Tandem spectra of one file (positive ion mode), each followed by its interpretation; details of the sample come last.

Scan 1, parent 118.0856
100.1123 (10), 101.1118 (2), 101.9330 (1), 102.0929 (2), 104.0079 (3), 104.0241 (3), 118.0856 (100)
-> Best ion formula, uncertain: C5H12NO2+. This scan alone may not settle the call. RT 988 s.

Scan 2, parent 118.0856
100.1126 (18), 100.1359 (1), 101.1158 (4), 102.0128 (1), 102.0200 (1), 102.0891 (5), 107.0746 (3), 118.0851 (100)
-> Best ion formula, uncertain: C5H12NO2+. This scan alone may not settle the call. RT 505 s.

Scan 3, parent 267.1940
107.0854 (44, C8H11+ (C8H16O3 lost)), 109.0640 (43, C7H9O+ (C9H18O2 lost)), 109.1009 (61, C8H13+ (C8H14O3 lost)), 119.0853 (53, C9H11+ (C7H16O3 lost)), 123.0802 (100, C8H11O+ (C8H16O2 lost)), 125.0949 (29, C8H13O+ (C8H14O2 lost)), 133.1003 (42, C10H13+ (C6H14O3 lost)), 165.1273 (36, C11H17O+ (C5H10O2 lost)), 249.1832 (70, C16H25O2+ (H2O lost)), 250.1776 (35)
-> Best ion formula, uncertain: C16H27O3+. RT 394 s.

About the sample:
Organism listed for the study: Environmental
Instrument: Agilent 6545 LC/Q-TOF
Sample metadata: treatment: lovastatin; material: ex vivo human gut microbiome community
Project: Drug metabolism by the human gut microbiome
Keywords: Human microbiome, drug metabolism
